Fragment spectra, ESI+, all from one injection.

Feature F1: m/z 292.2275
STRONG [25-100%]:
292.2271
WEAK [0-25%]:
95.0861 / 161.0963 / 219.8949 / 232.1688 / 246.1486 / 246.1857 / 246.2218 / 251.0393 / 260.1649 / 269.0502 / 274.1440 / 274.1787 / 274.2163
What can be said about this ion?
The ion is C18H30NO2+. It comes off at 8.8 min.

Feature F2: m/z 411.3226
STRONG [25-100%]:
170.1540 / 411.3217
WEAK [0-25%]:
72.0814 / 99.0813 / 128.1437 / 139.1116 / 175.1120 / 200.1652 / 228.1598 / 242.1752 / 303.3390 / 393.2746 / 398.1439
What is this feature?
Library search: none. Formula candidates: C23H43N2O4+ 0.59. Top candidate: [M+H]+ of C23H42N2O4. Under C23H43N2O4+: assigned ions: 242.1752 C13H24NO3+, 228.1598 C12H22NO3+, 200.1652 C11H22NO2+, 175.1120 C12H15O+, 170.1540 C10H20NO+, 139.1116 C9H15O+, 128.1437 C8H18N+, 99.0813 C6H11O+, 72.0814 C4H10N+. It comes off at 8.4 min.

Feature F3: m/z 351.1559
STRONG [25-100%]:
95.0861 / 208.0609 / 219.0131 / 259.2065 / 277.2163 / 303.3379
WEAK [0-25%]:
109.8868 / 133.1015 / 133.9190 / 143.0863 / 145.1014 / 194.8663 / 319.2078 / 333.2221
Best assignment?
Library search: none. No confident formula. Small ions: 145.1014 C11H13+, 143.0863 C11H11+, 133.1015 C10H13+, 95.0861 C7H11+. It comes off at 8.7 min.

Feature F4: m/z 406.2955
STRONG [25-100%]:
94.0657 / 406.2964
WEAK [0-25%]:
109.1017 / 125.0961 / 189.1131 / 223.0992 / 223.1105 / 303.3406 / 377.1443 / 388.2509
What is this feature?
Ion formula probably C24H40NO4+. Estimated probability 0.80. It comes off at 8.6 min.
Peaks:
  406.2964 C24H40NO4+ precursor
  189.1131 C9H17O4+
  125.0961 C8H13O+
  109.1017 C8H13+
  94.0657 C6H8N+

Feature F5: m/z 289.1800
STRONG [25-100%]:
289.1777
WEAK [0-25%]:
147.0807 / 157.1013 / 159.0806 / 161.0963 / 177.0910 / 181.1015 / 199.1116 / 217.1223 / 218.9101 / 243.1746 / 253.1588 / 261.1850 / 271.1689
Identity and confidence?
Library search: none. No confident formula. Neutral losses: CO to 261.1850, 2 H2O to 253.1588, CH2O2 to 243.1746. Small ions: 157.1013 C12H13+. It comes off at 8.6 min.

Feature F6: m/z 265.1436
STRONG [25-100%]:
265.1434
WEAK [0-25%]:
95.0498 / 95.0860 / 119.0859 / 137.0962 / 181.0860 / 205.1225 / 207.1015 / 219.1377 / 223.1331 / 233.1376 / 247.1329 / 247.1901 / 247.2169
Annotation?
Ion C15H21O4+, likely [M+H]+ of C15H20O4; structure open. Estimated probability 0.85. It comes off at 8.6 min.
Peaks:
  265.1434 C15H21O4+ precursor
  247.1329 C15H19O3+
  223.1331 C13H19O3+
  219.1377 C14H19O2+
  207.1015 C12H15O3+
  205.1225 C13H17O2+
  181.0860 C10H13O3+
  137.0962 C9H13O+
  119.0859 C9H11+
  95.0860 C7H11+
  95.0498 C6H7O+

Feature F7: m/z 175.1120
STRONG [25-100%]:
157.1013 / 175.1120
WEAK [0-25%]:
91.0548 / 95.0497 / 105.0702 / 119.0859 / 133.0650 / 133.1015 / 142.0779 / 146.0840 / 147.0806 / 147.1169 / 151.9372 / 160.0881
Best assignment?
Ion C12H15O+, likely [M+H]+ of C12H14O; structure open. Estimated probability 0.83. It comes off at 8.6 min.
Peaks:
  175.1120 C12H15O+ precursor
  157.1013 C12H13+
  147.1169 C11H15+
  147.0806 C10H11O+
  142.0779 C11H10+•
  133.1015 C10H13+
  133.0650 C9H9O+
  119.0859 C9H11+
  105.0702 C8H9+
  95.0497 C6H7O+
  91.0548 C7H7+

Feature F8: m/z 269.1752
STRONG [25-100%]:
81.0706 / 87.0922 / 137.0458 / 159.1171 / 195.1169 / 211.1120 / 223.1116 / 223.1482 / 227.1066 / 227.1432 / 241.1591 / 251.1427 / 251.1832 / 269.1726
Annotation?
Ion formula probably C15H25O4+. This spectrum alone may not be enough to confirm it. It comes off at 8.8 min.

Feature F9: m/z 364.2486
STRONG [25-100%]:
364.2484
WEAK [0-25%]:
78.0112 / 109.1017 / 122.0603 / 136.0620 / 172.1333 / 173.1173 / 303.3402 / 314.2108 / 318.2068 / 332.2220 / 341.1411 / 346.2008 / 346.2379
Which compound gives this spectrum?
Ion C21H34NO4+, likely [M+H]+ of C21H33NO4; structure open. Estimated probability 0.74. It comes off at 8.6 min.
Peaks:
  364.2484 C21H34NO4+ precursor
  346.2379 C21H32NO3+
  332.2220 C20H30NO3+
  318.2068 C19H28NO3+
  173.1173 C9H17O3+
  172.1333 C9H18NO2+
  122.0603 C7H8NO+
  109.1017 C8H13+

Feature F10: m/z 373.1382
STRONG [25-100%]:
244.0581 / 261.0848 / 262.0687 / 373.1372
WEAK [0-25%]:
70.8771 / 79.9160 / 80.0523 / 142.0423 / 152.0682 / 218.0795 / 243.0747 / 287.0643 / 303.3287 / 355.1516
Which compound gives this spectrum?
Ion formula probably C17H22N2NaO6+. Estimated probability 0.51. It comes off at 8.7 min.
Peaks:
  373.1372 C17H22N2NaO6+ precursor
  287.0643 C12H12N2NaO5+
  262.0687 C11H13NNaO5+
  261.0848 C11H14N2NaO4+
  244.0581 C11H11NNaO4+
  243.0747 C11H12N2NaO3+
  218.0795 C10H13NNaO3+
  152.0682 C6H11NNaO2+

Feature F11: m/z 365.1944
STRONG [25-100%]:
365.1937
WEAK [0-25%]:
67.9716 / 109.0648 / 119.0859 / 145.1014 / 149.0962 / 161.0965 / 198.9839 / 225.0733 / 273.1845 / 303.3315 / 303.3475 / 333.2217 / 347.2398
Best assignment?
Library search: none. No confident formula. Small ions: 149.0962 C10H13O+, 145.1014 C11H13+, 119.0859 C9H11+, 109.0648 C7H9O+. It comes off at 8.5 min.

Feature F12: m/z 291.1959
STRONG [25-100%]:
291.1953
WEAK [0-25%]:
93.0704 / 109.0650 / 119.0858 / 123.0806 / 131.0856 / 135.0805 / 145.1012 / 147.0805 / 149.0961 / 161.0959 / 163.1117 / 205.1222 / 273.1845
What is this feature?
The ion is C18H27O3+. Estimated probability 1.00. It comes off at 8.9 min.
Peaks:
  291.1953 C18H27O3+ precursor
  205.1222 C13H17O2+
  163.1117 C11H15O+
  161.0959 C11H13O+
  149.0961 C10H13O+
  147.0805 C10H11O+
  145.1012 C11H13+
  135.0805 C9H11O+
  131.0856 C10H11+
  123.0806 C8H11O+
  119.0858 C9H11+
  109.0650 C7H9O+
  93.0704 C7H9+

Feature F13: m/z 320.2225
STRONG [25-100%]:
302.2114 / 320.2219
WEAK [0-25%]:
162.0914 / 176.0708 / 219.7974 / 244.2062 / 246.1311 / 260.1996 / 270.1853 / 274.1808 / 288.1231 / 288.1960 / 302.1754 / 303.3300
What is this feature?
Ion C19H30NO3+, likely [M+H]+ of C19H29NO3; structure open. Estimated probability 0.73. It comes off at 8.4 min.
Peaks:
  320.2219 C19H30NO3+ precursor
  302.2114 C19H28NO2+
  288.1960 C18H26NO2+
  274.1808 C17H24NO2+
  270.1853 C18H24NO+
  176.0708 C10H10NO2+
  162.0914 C10H12NO+

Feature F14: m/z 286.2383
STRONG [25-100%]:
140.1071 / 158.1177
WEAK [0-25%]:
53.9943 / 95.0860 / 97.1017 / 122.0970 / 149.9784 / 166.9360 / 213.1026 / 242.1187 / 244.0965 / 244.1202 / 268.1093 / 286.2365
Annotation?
Ion C16H32NO3+, likely [M+H]+ of C16H31NO3; structure open. Estimated probability 0.75. It comes off at 8.4 min.
Peaks:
  286.2365 C16H32NO3+ precursor
  158.1177 C8H16NO2+
  140.1071 C8H14NO+
  95.0860 C7H11+

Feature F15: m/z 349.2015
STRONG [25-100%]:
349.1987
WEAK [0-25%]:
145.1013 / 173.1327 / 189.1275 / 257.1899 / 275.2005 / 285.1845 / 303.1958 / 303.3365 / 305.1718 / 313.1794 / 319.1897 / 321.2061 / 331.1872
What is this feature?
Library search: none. No confident formula. Neutral losses: CH2O2 to 303.1958. Small ions: 173.1327 C13H17+, 145.1013 C11H13+. It comes off at 8.5 min.

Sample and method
Listed for the study as a whole: Synechococcus, environmental samples
Acquired on: Orbitrap QExactive HF
Preparation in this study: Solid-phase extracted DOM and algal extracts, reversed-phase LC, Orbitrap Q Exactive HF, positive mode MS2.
Material: algal extract
Title: DOM Interlab-LCMS 2021 - lab15
